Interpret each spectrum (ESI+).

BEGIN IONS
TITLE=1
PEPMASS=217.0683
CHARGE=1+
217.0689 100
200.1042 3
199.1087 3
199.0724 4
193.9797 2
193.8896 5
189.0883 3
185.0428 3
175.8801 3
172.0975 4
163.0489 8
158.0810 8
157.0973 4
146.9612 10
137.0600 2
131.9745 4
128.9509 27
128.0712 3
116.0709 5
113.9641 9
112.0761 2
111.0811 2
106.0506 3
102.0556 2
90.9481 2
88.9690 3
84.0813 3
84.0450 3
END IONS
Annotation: Tentative composition C7H14NaO6+. This scan alone may not settle the call. tR 44 s.

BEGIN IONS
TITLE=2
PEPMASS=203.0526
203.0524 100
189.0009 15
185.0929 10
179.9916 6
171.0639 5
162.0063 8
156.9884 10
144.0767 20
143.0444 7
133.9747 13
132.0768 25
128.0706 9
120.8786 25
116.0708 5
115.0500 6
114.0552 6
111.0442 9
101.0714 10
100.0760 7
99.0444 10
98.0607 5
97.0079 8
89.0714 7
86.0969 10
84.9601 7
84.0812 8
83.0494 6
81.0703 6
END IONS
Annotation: No confident match or formula. tR 44 s.

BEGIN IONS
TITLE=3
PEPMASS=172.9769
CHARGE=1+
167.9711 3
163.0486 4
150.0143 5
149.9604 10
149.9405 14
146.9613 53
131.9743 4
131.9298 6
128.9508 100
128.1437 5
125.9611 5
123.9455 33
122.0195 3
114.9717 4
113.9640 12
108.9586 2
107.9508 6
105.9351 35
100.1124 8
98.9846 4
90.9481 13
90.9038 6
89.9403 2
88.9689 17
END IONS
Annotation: Reads as inorganic or metal-containing ion. Confidence 0.80. tR 48 s.

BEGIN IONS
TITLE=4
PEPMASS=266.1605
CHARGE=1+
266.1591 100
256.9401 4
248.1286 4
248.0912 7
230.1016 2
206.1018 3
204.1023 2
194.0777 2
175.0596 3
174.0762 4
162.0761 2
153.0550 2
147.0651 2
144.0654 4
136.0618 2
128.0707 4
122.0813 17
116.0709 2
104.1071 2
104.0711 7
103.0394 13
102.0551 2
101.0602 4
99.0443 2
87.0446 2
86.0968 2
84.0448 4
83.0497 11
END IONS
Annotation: Neutral losses: C6H10O5 to 104.1071, C6H12O6 to 86.0968. Small ions: 162.0761 C6H12NO4+, 147.0651 C6H11O4+, 136.0618 C5H6N5+, 122.0813 C4H12NO3+, 116.0709 C5H10NO2+, 104.1071 C5H14NO+, 104.0711 C4H10NO2+, 103.0394 C4H7O3+, 102.0551 C4H8NO2+, 101.0602 C5H9O2+, 87.0446 C4H7O2+, 86.0968 C5H12N+. tR 51 s.

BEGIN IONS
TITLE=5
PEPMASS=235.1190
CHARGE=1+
235.1204 100 precursor
217.0965 1
216.9929 2
207.1251 5 C10H15N4O+ loss of CO
191.1174 2
190.1083 1
175.0753 1
166.0618 5 C7H8N3O2+ loss of C4H7N
162.1028 5 C9H12N3+ loss of C2H3NO2
161.0595 1
153.0543 1
125.0600 2 C7H9O2+ loss of C4H6N4
121.0652 1 C8H9O+ loss of C3H6N4O
113.0597 2 C6H9O2+ loss of C5H6N4
111.0441 3 C6H7O2+ loss of C5H8N4
110.0716 22 C5H8N3+ loss of C6H7NO2
109.0650 1 C7H9O+ loss of C4H6N4O
104.0709 1 C4H10NO2+ loss of C7H5N3
99.0448 1 C5H7O2+ loss of C6H8N4
98.0602 1 C5H8NO+ loss of C6H7N3O
97.0288 1 C5H5O2+ loss of C6H10N4
95.0495 2 C6H7O+ loss of C5H8N4O
87.1002 1
87.0445 1 C4H7O2+ loss of C7H8N4
86.0969 2 C5H12N+ loss of C6H3N3O2
84.0451 2 C4H6NO+ loss of C7H9N3O
83.0498 1 C5H7O+ loss of C6H8N4O
82.0530 2
END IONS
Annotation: [M+H]+ of C11H14N4O2; best candidate, uncertain: Cyclo(his-pro), O=C1C(Cc2cnc[nH]2)N=C(O)C2CCCN12. Class: Carboxylic acids and derivatives. Confidence 0.61. tR 52 s.
Candidates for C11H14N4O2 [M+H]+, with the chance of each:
- Cyclo(his-pro), O=C1C(Cc2cnc[nH]2)N=C(O)C2CCCN12: 61%
- something else: 39%

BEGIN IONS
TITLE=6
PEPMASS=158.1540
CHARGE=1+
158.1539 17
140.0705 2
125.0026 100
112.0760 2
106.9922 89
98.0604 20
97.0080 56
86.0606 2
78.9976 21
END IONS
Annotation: Tentative composition C9H20NO+. This scan alone may not settle the call. Some main peaks are unassigned, so the spectrum may be mixed. tR 52 s.

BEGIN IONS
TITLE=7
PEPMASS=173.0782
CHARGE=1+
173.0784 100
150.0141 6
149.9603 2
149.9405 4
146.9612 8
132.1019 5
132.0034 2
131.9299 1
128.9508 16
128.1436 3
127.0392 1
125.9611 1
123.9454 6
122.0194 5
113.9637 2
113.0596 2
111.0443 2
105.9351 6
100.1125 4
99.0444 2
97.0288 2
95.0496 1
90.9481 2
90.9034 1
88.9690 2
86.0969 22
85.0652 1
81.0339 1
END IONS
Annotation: Small ions: 127.0392 C6H7O3+, 99.0444 C5H7O2+, 97.0288 C5H5O2+. tR 54 s.

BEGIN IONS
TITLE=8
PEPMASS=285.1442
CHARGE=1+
285.1443 100 precursor
270.1208 17 C12H18N2O5+•
267.1342 1 C13H19N2O4+ loss of H2O
267.0959 1
253.1181 2 C12H17N2O4+ loss of CH4O
252.1101 10 C12H16N2O4+•
249.1226 1
239.1610 1
239.1388 7 C12H19N2O3+ loss of CH2O2
239.1023 11 C11H15N2O4+ loss of C2H6O
226.1302 4
225.1234 7 C11H17N2O3+ loss of C2H4O2
224.1153 6 C11H16N2O3+•
221.1287 1
217.0977 1 C12H13N2O2+ loss of CH8O3
209.1275 1
197.0920 12 C9H13N2O3+ loss of C4H8O2
195.1130 2 C10H15N2O2+ loss of C3H6O3
193.0981 1 C10H13N2O2+ loss of C3H8O3
178.0861 1 C10H12NO2+ loss of C3H9NO3
166.0860 1
156.1014 1 C8H14NO2+ loss of C5H7NO3
138.0913 1 C8H12NO+ loss of C5H9NO4
138.0548 1 C7H8NO2+ loss of C6H13NO3
128.0707 1
99.0442 1
97.0288 3 C5H5O2+ loss of C8H16N2O3
86.0968 1
END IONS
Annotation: Likely Palythene, CC=CNC1=C(OC)C(=NCC(=O)O)CC(O)(CO)C1 (C13H20N2O5, [M+H]+). Class: Carboxylic acids and derivatives. Confidence 0.75. tR 54 s.
Candidates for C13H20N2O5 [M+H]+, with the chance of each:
- Palythene, CC=CNC1=C(OC)C(=NCC(=O)O)CC(O)(CO)C1: 75%
- something else: 25%

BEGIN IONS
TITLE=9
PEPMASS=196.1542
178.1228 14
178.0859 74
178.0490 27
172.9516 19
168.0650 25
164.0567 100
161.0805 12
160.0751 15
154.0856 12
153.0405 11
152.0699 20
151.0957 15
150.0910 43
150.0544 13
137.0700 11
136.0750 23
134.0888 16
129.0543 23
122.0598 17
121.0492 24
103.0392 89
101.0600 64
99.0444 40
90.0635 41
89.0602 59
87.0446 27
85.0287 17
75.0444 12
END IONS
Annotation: Tentative composition C8H22NO4+. This spectrum alone may not be enough to confirm it. tR 54 s.

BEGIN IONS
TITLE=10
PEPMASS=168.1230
151.0965 47 C6H15O4+ loss of NH3
133.0860 12 C6H13O3+ loss of H2O + NH3
126.0551 3
107.0706 5 C4H11O3+ loss of C2H7NO
89.0602 100 C4H9O2+ loss of C2H9NO2
END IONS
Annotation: Likely Triethylene glycol, OCCOCCOCCO (C6H14O4, [M+NH4]+). Class: Organooxygen compounds. Confidence 0.81. tR 55 s.
Candidates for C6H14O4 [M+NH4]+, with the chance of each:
- Triethylene glycol, OCCOCCOCCO: 81%
- something else: 19%

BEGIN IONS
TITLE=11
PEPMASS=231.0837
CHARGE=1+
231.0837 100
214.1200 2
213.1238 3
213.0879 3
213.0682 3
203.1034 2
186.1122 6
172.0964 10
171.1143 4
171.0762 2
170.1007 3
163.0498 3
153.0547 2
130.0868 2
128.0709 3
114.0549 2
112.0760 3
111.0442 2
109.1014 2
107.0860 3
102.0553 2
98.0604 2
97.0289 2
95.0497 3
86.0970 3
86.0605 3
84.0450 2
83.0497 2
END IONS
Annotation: Small ions: 128.0709 C6H10NO2+, 114.0549 C5H8NO2+, 112.0760 C6H10NO+, 107.0860 C8H11+, 102.0553 C4H8NO2+, 98.0604 C5H8NO+, 95.0497 C6H7O+, 86.0605 C4H8NO+. tR 56 s.

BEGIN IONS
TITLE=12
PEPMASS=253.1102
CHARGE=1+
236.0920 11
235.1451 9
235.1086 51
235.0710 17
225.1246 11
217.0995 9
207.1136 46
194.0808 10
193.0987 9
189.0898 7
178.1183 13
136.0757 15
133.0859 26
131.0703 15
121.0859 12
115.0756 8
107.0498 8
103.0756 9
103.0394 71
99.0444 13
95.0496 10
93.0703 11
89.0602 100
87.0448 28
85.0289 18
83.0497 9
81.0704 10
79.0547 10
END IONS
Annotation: Small ions: 136.0757 C8H10NO+, 133.0859 C6H13O3+, 131.0703 C6H11O3+, 121.0859 C5H13O3+, 115.0756 C6H11O2+, 103.0756 C5H11O2+, 103.0394 C4H7O3+, 95.0496 C6H7O+, 93.0703 C7H9+, 89.0602 C4H9O2+, 83.0497 C5H7O+, 81.0704 C6H9+, 79.0547 C6H7+. tR 56 s.

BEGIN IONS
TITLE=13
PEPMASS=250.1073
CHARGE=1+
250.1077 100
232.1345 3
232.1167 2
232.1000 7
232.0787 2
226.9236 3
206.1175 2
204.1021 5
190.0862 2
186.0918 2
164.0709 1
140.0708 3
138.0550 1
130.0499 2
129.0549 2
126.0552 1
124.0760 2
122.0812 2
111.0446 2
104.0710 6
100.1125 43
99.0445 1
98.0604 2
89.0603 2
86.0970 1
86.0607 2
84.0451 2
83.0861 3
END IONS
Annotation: The ion is C13H16NO4+. tR 56 s.

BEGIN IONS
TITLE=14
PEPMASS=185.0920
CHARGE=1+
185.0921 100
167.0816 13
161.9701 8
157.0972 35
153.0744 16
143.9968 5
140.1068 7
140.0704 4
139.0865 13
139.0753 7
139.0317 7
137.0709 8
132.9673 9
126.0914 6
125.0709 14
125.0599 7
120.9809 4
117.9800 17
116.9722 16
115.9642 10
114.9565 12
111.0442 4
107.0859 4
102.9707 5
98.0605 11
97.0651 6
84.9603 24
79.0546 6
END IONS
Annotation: The ion is C8H13N2O3+. This scan alone may not settle the call. tR 58 s.

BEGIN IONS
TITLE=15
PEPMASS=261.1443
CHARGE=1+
243.1363 3
219.1342 13 C9H19N2O4+ loss of C2H2O
172.0425 7
148.0605 24 C5H10NO4+ loss of C6H11NO
140.0707 3
139.0869 3
130.0861 5 C6H12NO2+ loss of C5H9NO3
130.0497 5 C5H8NO3+ loss of C6H13NO2
125.0710 3
113.0604 2
112.0759 2
95.0497 2
86.0970 100 C5H12N+ loss of C6H9NO5
84.0450 3
END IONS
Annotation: [M+H]+ of C11H20N2O5; a weak lead is Isoleucylglutamate, CCC(C)C(N)C(=O)NC(CCC(=O)O)C(=O)O or something close to it. Class: Carboxylic acids and derivatives. Confidence 0.51. tR 58 s.

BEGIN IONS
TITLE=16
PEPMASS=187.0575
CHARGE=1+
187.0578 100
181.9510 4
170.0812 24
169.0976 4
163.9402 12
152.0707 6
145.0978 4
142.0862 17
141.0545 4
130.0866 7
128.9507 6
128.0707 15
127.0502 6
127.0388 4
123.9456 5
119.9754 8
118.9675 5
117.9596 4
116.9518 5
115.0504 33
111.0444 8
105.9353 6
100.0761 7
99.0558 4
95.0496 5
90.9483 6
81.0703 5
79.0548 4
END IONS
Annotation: Tentative composition C6H12NaO5+. This spectrum alone may not be enough to confirm it. tR 60 s.

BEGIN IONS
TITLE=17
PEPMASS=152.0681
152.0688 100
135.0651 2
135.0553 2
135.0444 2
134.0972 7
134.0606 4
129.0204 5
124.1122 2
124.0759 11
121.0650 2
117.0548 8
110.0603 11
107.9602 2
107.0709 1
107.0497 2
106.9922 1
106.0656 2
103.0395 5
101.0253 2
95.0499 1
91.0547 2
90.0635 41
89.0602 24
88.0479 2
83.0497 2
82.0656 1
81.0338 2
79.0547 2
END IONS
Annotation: Small ions: 135.0651 C5H11O4+, 110.0603 C6H8NO+, 89.0602 C4H9O2+, 83.0497 C5H7O+. tR 63 s.

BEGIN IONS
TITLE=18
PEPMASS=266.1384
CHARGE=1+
266.1392 100 precursor
256.9394 2
249.1236 1
248.1654 2
248.1272 7
248.0903 8
230.1180 2 C14H16NO2+ loss of 2 H2O
230.0806 1
222.1484 1 C13H20NO2+ loss of CO2
220.1337 3 C13H18NO2+ loss of CH2O2
220.0969 3 C12H14NO3+ loss of C2H6O
206.1176 3 C12H16NO2+ loss of C2H4O2
206.0810 1 C11H12NO3+ loss of C3H8O
204.1017 1 C12H14NO2+ loss of C2H6O2
203.0905 1
202.1229 1 C13H16NO+ loss of CH2O2 + H2O
202.0861 2 C12H12NO2+ loss of C2H8O2
194.1176 3 C11H16NO2+ loss of C3H4O2
188.0703 1 C11H10NO2+ loss of C3H10O2
174.0912 1 C11H12NO+ loss of C3H8O3
166.0855 1
164.0704 1 C9H10NO2+ loss of C5H10O2
136.0749 2
112.0757 2 C6H10NO+ loss of C8H10O3
110.0601 1 C6H8NO+ loss of C8H12O3
100.1124 1 C6H14N+ loss of C8H6O4
99.0442 1 C5H7O2+ loss of C9H13NO2
95.0499 1 C6H7O+ loss of C8H13NO3
END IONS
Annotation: The ion is C14H20NO4+. Confidence 1.00. tR 64 s.

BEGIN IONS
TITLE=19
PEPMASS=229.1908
130.0863 14 C6H12NO2+ loss of C6H13N
112.0759 3
100.1125 100 C6H14N+ loss of C6H11NO2
98.0603 2
83.0861 10 C6H11+ loss of C6H14N2O2
END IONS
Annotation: Ion C12H25N2O2+, likely [M+H]+ of C12H24N2O2; structure open. Confidence 0.78. tR 65 s.

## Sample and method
Source given for the study: environmental samples
Mass spectrometer: Q Exactive
Sample metadata: material: seawater dissolved organic matter; depth (m): 10; method: C18 reverse phase, Q Exactive; extract: solid phase extraction (PPL), methanol elution; setting: reef
Project: DOM samples from Aruba 2019
MassIVE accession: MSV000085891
